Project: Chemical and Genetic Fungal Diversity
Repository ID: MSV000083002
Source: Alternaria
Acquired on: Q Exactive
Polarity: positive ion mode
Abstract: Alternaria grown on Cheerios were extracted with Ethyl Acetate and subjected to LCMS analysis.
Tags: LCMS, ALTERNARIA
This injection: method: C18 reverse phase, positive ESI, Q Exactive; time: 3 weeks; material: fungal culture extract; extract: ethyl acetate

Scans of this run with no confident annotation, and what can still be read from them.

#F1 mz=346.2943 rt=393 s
[60.0445, 100] <C2H6NO+>
[81.0698, 19] <C6H9+>
[95.0854, 21] <C7H11+>
[109.1010, 27] <C8H13+>
[121.1009, 17] <C9H13+>
[265.2516, 17] <C18H33O+ loss of CH7NO3>
[282.2786, 38] <C18H36NO+ loss of CH2O2 + H2O>
[292.2635, 12] <C19H34NO+ loss of 3 H2O>
[300.2890, 14] <C18H38NO2+ loss of CH2O2>
[310.2738, 17] <C19H36NO2+ loss of 2 H2O>
[310.3106, 14]
[328.2843, 26] <C19H38NO3+ loss of H2O>
[328.3213, 16]
[329.2104, 21]
[M+H]+ of C19H39NO4; a weak lead is N-[(2S,3S,4R)-1,3,4-trihydroxyoctadecan-2-yl]formamide, CCCCCCCCCCCCCCC(O)C(O)C(CO)NC=O or something close to it.
Possible structures for C19H39NO4 [M+H]+ (probability): N-[(2S,3S,4R)-1,3,4-trihydroxyoctadecan-2-yl]formamide, CCCCCCCCCCCCCCC(O)C(O)C(CO)NC=O: 0.11; not listed: 0.89

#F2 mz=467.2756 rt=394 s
[57.0701, 20] <C4H9+>
[67.0543, 6] <C5H7+>
[69.0699, 6] <C5H9+>
[71.0855, 19] <C5H11+>
[81.0698, 11] <C6H9+>
[83.0854, 8] <C6H11+>
[85.1011, 12] <C6H13+>
[95.0854, 15] <C7H11+>
[98.9841, 11] <H4O4P+>
[109.1011, 10] <C8H13+>
[155.0101, 54] <C3H8O5P+>
[313.2731, 100] <C19H37O3+>
[314.2768, 11]
[449.2649, 14] <C22H42O7P+ loss of H2O>
Best ion formula, uncertain: C22H44O8P+. Likely class: Glycerophospholipids.

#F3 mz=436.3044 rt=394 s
[81.0698, 15] <C6H9+>
[95.0854, 17] <C7H11+>
[107.0854, 9] <C8H11+>
[109.1010, 12] <C8H13+>
[121.1009, 10] <C9H13+>
[123.0438, 18] <C7H7O2+>
[135.1167, 11] <C10H15+>
[191.1791, 10] <C14H23+>
[251.2001, 20] <C16H27O2+>
[295.2049, 8]
[313.2158, 8]
[373.2365, 20] <C23H33O4+ loss of C2H9NO>
[391.2470, 100] <C23H35O5+ loss of C2H7N>
[392.2506, 15]
Ion C25H42NO5+, likely [M+NH4]+ of C25H38O5; structure open.

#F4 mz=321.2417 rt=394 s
[62.0601, 3]
[69.0698, 3] <C5H9+>
[71.0854, 2] <C5H11+>
[81.0697, 4] <C6H9+>
[93.0697, 2] <C7H9+>
[95.0853, 5] <C7H11+>
[107.0853, 3] <C8H11+>
[121.1009, 4] <C9H13+>
[123.0801, 15] <C8H11O+>
[179.1426, 43] <C12H19O+>
[180.1460, 3]
[265.1792, 17] <C16H25O3+ loss of C4H8>
[303.2308, 5] <C20H31O2+ loss of H2O>
[321.2411, 100] <C20H33O3+ precursor>
A weak lead: FA 20:4;O, C20H32O3, [M+H]+.

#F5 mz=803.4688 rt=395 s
[163.0362, 6] <C7H8NaO3+>
[273.1821, 30] <C16H26NaO2+>
[413.2288, 100] <C23H34NaO5+>
[414.2321, 14]
Best ion formula, uncertain: C46H68NaO10+.

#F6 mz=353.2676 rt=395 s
[67.0543, 52] <C5H7+>
[69.0699, 45] <C5H9+>
[71.0855, 47] <C5H11+>
[72.0807, 51]
[81.0698, 77] <C6H9+>
[93.0698, 36] <C7H9+>
[95.0854, 73] <C7H11+>
[99.0803, 36] <C6H11O+>
[109.1011, 47] <C8H13+>
[135.1167, 37] <C10H15+>
[261.2209, 40] <C18H29O+ loss of C3H8O3>
[279.2314, 38] <C18H31O2+ loss of C3H6O2>
[336.3254, 74]
[353.2682, 100] <C21H37O4+ precursor>
A weak lead: MG 18:2;O, C21H38O5, [M+H-H2O]+.

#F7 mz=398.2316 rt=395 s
[84.0442, 24] <C4H6NO+>
[102.0548, 26] <C4H8NO2+>
[152.0339, 51] <C7H6NO3+>
[159.1166, 14] <C12H15+>
[170.0444, 28] <C7H8NO4+>
[173.1322, 31] <C13H17+>
[188.0550, 100]
[201.1633, 15] <C15H21+>
[227.1790, 13] <C17H23+>
[229.1946, 36] <C17H25+>
[330.1692, 11] <C19H24NO4+ loss of C5H8>
[370.2372, 13] <C23H32NO3+ loss of CO>
[380.2209, 12] <C24H30NO3+ loss of H2O>
[398.2310, 24] <C24H32NO4+ precursor>
Ion C24H32NO4+, likely [M+H]+ of C24H31NO4; structure open.
Possible structures for C24H31NO4 [M+H]+ (probability): Altercrasin E, CC=CC1C=C2C=CC3CC(C)CCC3C2(C)C(=O)C12C(=O)NC(C(C)O)C2=O: 0.15; CC=CC=CC1C=CC2CC(C)C=CC2C1(C)C(O)=C1C(=O)NC(C(C)O)C1=O (in silico): 0.10; not listed: 0.75

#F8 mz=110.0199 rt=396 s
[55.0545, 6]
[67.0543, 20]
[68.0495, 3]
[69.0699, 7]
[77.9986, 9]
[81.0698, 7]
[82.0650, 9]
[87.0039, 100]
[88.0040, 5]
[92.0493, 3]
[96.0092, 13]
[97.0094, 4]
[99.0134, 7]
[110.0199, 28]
Unknown.

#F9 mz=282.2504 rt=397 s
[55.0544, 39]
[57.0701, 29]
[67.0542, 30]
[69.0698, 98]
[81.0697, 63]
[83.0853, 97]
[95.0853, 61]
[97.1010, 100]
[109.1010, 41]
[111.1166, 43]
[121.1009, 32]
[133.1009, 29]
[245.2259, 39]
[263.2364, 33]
Composition C18H33O2+; not identified further. What was isolated is the M+1 isotope of that ion.

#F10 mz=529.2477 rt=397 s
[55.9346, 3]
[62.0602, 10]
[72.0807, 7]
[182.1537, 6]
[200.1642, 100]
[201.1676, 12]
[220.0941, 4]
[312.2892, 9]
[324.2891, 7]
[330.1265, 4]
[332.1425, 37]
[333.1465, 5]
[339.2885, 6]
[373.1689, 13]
Small ions: 72.0807 C4H10N+, 62.0602 C2H8NO+.

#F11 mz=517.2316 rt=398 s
[67.0527, 2]
[81.0680, 4]
[95.0833, 4]
[109.0988, 3]
[121.0986, 2]
[155.0075, 2]
[179.0074, 2] <C4H9ClNaO4+>
[245.2260, 5] <C18H29+>
[263.2365, 5] <C18H31O+>
[269.1900, 2] <C19H25O+>
[337.2730, 3] <C21H37O3+>
[481.2547, 24] <C27H38NaO6+ loss of HCl>
[482.2572, 3]
[517.2319, 100] <C27H39ClNaO6+ precursor>
Ion C27H39ClNaO6+, likely [M+Na]+ of C27H39ClO6; structure open. This scan alone may not settle the call.

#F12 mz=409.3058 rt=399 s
[67.0542, 9] <C5H7+>
[69.0699, 12] <C5H9+>
[81.0698, 16] <C6H9+>
[83.0602, 16] <C4H7N2+>
[84.0443, 27] <C4H6NO+>
[95.0853, 12] <C7H11+>
[101.0709, 11] <C4H9N2O+>
[129.0656, 48] <C5H9N2O2+>
[130.0497, 100] <C5H8NO3+>
[147.0762, 44] <C5H11N2O3+>
[213.1270, 9] <C15H17O+>
[267.1740, 13]
[349.2518, 23]
[409.3107, 12]
A weak lead: FA 18:2 amide of glutamine, C23H40N2O4, [M+H]+.

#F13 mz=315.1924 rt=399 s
[57.0701, 5] <C4H9+>
[62.0602, 1]
[69.0699, 2] <C5H9+>
[71.0855, 3] <C5H11+>
[81.0698, 3] <C6H9+>
[83.0854, 2] <C6H11+>
[85.1010, 2] <C6H13+>
[95.0854, 3] <C7H11+>
[109.1010, 2] <C8H13+>
[163.1479, 2] <C12H19+>
[170.0447, 3]
[173.1322, 2] <C13H17+>
[286.1791, 2]
[315.1925, 100] <C18H28NaO3+ precursor>
Ion C18H28NaO3+, likely [M+Na]+ of C18H28O3; structure open. This scan alone may not settle the call.

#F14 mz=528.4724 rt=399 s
[62.0602, 7] <C2H8NO+>
[98.0599, 3]
[182.1538, 5] <C11H20NO+>
[200.1642, 78] <C11H22NO2+>
[201.1676, 5]
[312.2890, 7] <C19H38NO2+>
[324.2891, 6] <C20H38NO2+>
[332.1425, 9]
[339.2884, 4] <C21H39O3+>
[373.1690, 3]
[528.4725, 100] <C30H62N3O4+ precursor>
Best ion formula, uncertain: C30H62N3O4+.

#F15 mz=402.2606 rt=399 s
[57.0701, 11] <C4H9+>
[71.0854, 11] <C5H11+>
[81.0698, 8] <C6H9+>
[83.0854, 6] <C6H11+>
[85.1010, 7] <C6H13+>
[95.0854, 12] <C7H11+>
[97.0283, 17] <C5H5O2+>
[99.0439, 7] <C5H7O2+>
[109.1010, 10] <C8H13+>
[127.0387, 10] <C6H7O3+>
[239.2365, 20] <C16H31O+>
[240.2398, 5]
[342.2394, 30] <C20H33NNaO2+ loss of C2H4O2>
[402.2600, 100] <C22H37NNaO4+ precursor>
Best ion formula, uncertain: C22H37NNaO4+. This scan alone may not settle the call.

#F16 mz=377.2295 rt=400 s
[69.0699, 5] <C5H9+>
[81.0698, 4] <C6H9+>
[83.0854, 3] <C6H11+>
[88.0392, 7]
[95.0854, 4] <C7H11+>
[109.1011, 4] <C8H13+>
[147.1166, 2] <C11H15+>
[157.1008, 4] <C12H13+>
[159.1165, 3] <C12H15+>
[195.1012, 9] <C11H15O3+>
[279.1557, 3] <C14H24NaO4+ loss of C6H10O>
[337.2043, 11]
[359.2207, 10]
[377.2288, 100] <C20H34NaO5+ precursor>
Best ion formula, uncertain: C20H34NaO5+.

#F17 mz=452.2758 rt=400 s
[81.0697, 4] <C6H9+>
[89.0596, 2]
[95.0854, 3] <C7H11+>
[99.0803, 2] <C6H11O+>
[107.0853, 3] <C8H11+>
[109.1011, 3] <C8H13+>
[121.1007, 2] <C9H13+>
[203.1064, 6] <C13H15O2+>
[210.0370, 2]
[236.0890, 16] <C10H15NNaO4+>
[257.1883, 6]
[434.2657, 10] <C26H37NNaO3+ loss of H2O>
[435.2744, 3] <C26H38NNaO3+•>
[452.2766, 100] <C26H39NNaO4+ precursor>
Likely Antibiotic PF 1052, CCC(C)C1C(=O)C(=C(O)C2C3C(C)CC(C)CC3C=CC2C2(C)OC2C)C(=O)N1C or a close isomer (C26H39NO4, [M+Na]+).
Possible structures for C26H39NO4 [M+Na]+ (probability): Antibiotic PF 1052, CCC(C)C1C(=O)C(=C(O)C2C3C(C)CC(C)CC3C=CC2C2(C)OC2C)C(=O)N1C: 0.40; C=C(C(C)O)C1C=CC2CC(C)CC(C)C2C1C(O)=C1C(=O)C(C(C)CC)N(C)C1=O: 0.04; Myceliothermophin F, CC=C(C)C1C(C)=CC2(C)CC(C)(O)CCC2C1C(=O)C1=CC(O)(CC(C)C)NC1=O: 0.03; not listed: 0.53

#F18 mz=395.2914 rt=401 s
[67.0543, 23] <C5H7+>
[69.0699, 23] <C5H9+>
[81.0698, 41] <C6H9+>
[87.0552, 47] <C3H7N2O+>
[88.0392, 89] <C3H6NO2+>
[93.0698, 17] <C7H9+>
[95.0854, 29] <C7H11+>
[109.1011, 18] <C8H13+>
[117.0544, 29] <C5H9O3+>
[133.0606, 100] <C4H9N2O3+>
[251.1788, 17] <C19H23+>
[253.1945, 22] <C19H25+>
[261.2210, 22] <C18H29O+>
[395.2922, 43] <C22H39N2O4+ precursor>
A weak lead: FA 18:2 amide of asparagine, C22H38N2O4, [M+H]+.

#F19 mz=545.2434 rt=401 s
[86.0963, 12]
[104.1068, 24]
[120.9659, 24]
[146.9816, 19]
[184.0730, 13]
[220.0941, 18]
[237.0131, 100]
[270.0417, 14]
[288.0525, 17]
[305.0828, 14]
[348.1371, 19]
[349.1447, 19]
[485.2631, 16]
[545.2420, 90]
Small ions: 104.1068 C5H14NO+, 86.0963 C5H12N+.

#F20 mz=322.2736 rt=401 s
[62.0602, 100] <C2H8NO+>
[67.0543, 9] <C5H7+>
[69.0699, 8] <C5H9+>
[81.0698, 14] <C6H9+>
[83.0854, 9] <C6H11+>
[93.0697, 8] <C7H9+>
[95.0854, 15] <C7H11+>
[97.1011, 10] <C7H13+>
[109.1010, 9] <C8H13+>
[121.1010, 9] <C9H13+>
[179.1428, 12] <C12H19O+>
[261.2209, 8] <C18H29O+ loss of C2H7NO>
[263.2360, 8] <C18H31O+ loss of C2H5NO>
[322.2745, 33] <C20H36NO2+ precursor>
A weak lead: NAE 18:3, C20H35NO2, [M+H]+.

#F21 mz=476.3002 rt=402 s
[135.0802, 22] <C9H11O+>
[173.0958, 11] <C12H13O+>
[191.1063, 100] <C12H15O2+ (piece *C(C)(C)c1ccc(OCC2CO2)cc1)>
[192.1096, 7]
[309.2053, 7] <C18H29O4+ (piece *C(C)(C)c1ccc(OCC(O)COCCOCCCC)cc1)>
[323.1634, 5]
[M+NH4]+ of C27H38O6, probably CCCCOCCOCC(O)COc1ccc(C(C)(C)c2ccc(OCC3CO3)cc2)cc1.
Possible structures for C27H38O6 [M+NH4]+ (probability): CCCCOCCOCC(O)COc1ccc(C(C)(C)c2ccc(OCC3CO3)cc2)cc1: 0.78; not listed: 0.22

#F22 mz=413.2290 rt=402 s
[107.0853, 6] <C8H11+>
[109.1010, 7] <C8H13+>
[121.1009, 9] <C9H13+>
[147.1165, 9] <C11H15+>
[157.1008, 14] <C12H13+>
[159.1165, 9] <C12H15+>
[163.0362, 12] <C7H8NaO3+>
[182.1171, 8]
[214.1069, 13]
[253.1946, 44] <C19H25+>
[271.2052, 67] <C19H27O+>
[272.2086, 7]
[273.1820, 55] <C16H26NaO2+>
[413.2289, 100] <C23H34NaO5+ precursor>
Ion C23H34NaO5+, likely [M+Na]+ of C23H34O5; structure open.

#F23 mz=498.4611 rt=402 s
[72.0807, 3]
[84.0806, 20] <C5H10N+>
[113.0958, 4] <C7H13O+>
[170.1536, 81] <C10H20NO+>
[171.1572, 4]
[184.1693, 21] <C11H22NO+>
[200.1642, 4] <C11H22NO2+>
[236.1489, 3]
[312.2891, 5] <C19H38NO2+>
[481.4342, 3]
[498.4631, 100] <C29H60N3O3+ precursor>
Best ion formula, uncertain: C29H60N3O3+.

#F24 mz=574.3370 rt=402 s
[69.0698, 9] <C5H9+>
[81.0698, 56] <C6H9+>
[88.0392, 100] <C3H6NO2+>
[95.0853, 7] <C7H11+>
[99.0803, 7] <C6H11O+>
[109.0646, 85] <C7H9O+>
[116.0340, 10] <C4H6NO3+>
[117.0544, 9] <C5H9O3+>
[120.9659, 6]
[134.0446, 46] <C4H8NO4+>
[195.0028, 9]
[237.0130, 35]
[242.1019, 79] <C11H16NO5+>
[315.2308, 8] <C21H31O2+>
Best ion formula, uncertain: C32H48NO8+.

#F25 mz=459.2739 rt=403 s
[135.0802, 28] <C9H11O+>
[173.0958, 14] <C12H13O+>
[191.1063, 100] <C12H15O2+ (piece *C(C)(C)c1ccc(OCC2CO2)cc1)>
[192.1097, 8]
[309.2053, 4] <C18H29O4+ (piece *C(C)(C)c1ccc(OCC(O)COCCOCCCC)cc1)>
[323.1635, 4]
[M+H]+ of C27H38O6, probably CCCCOCCOCC(O)COc1ccc(C(C)(C)c2ccc(OCC3CO3)cc2)cc1.
Possible structures for C27H38O6 [M+H]+ (probability): CCCCOCCOCC(O)COc1ccc(C(C)(C)c2ccc(OCC3CO3)cc2)cc1: 0.71; not listed: 0.29

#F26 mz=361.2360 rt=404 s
[60.0446, 63]
[81.0698, 60] <C6H9+>
[95.0854, 69] <C7H11+>
[109.1011, 99] <C8H13+>
[123.0438, 47] <C7H7O2+>
[163.0751, 100] <C10H11O2+>
[189.1635, 95] <C14H21+>
[282.2784, 54]
[283.2050, 48] <C20H27O+ loss of C2H6O3>
[311.1998, 87] <C21H27O2+ loss of CH6O2>
[325.2145, 53] <C22H29O2+ loss of 2 H2O>
[329.2105, 45] <C21H29O3+ loss of CH4O>
[342.2993, 57]
[361.2368, 88] <C22H33O4+ precursor>
Ion C22H33O4+, likely [M+H]+ of C22H32O4; structure open.
Possible structures for C22H32O4 [M+H]+ (probability): Guignardone Y, COC1CC(O)C2=C(CC3C(C(C)=CCC=C(C)C)CCC3(C)O2)C1=O: 0.17; not listed: 0.83

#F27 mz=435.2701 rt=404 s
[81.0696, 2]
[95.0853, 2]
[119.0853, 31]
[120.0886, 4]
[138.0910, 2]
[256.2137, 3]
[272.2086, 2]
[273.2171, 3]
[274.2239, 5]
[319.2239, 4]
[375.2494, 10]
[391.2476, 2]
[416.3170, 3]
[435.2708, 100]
Neutral losses: C2H4O2 to 375.2494. Small ions: 138.0910 C8H12NO+, 119.0853 C9H11+, 95.0853 C7H11+, 81.0696 C6H9+.

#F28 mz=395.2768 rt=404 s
[57.0337, 23] <C3H5O+>
[67.0542, 24] <C5H7+>
[69.0699, 23] <C5H9+>
[81.0698, 38] <C6H9+>
[93.0697, 24] <C7H9+>
[95.0854, 33] <C7H11+>
[107.0854, 26] <C8H11+>
[117.0544, 100] <C5H9O3+>
[121.1009, 25] <C9H13+>
[135.1166, 22] <C10H15+>
[149.1322, 22] <C11H17+>
[243.2103, 27] <C18H27+>
[261.2209, 64] <C18H29O+>
[335.2574, 19] <C21H35O3+ loss of C2H4O2>
Ion C23H39O5+, likely [M+H]+ of C23H38O5; structure open. Likely class: Glycerolipids.

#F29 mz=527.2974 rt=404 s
[57.0337, 5] <C3H5O+>
[57.0701, 15] <C4H9+>
[69.0698, 6] <C5H9+>
[71.0854, 13] <C5H11+>
[81.0698, 6] <C6H9+>
[83.0853, 6] <C6H11+>
[85.1010, 8] <C6H13+>
[95.0853, 9] <C7H11+>
[109.1010, 5] <C8H13+>
[117.0544, 12] <C5H9O3+>
[186.1485, 23]
[313.2729, 100] <C19H37O3+>
[314.2765, 11]
[527.2955, 63] <C29H44NaO7+ precursor>
Best ion formula, uncertain: C29H44NaO7+.
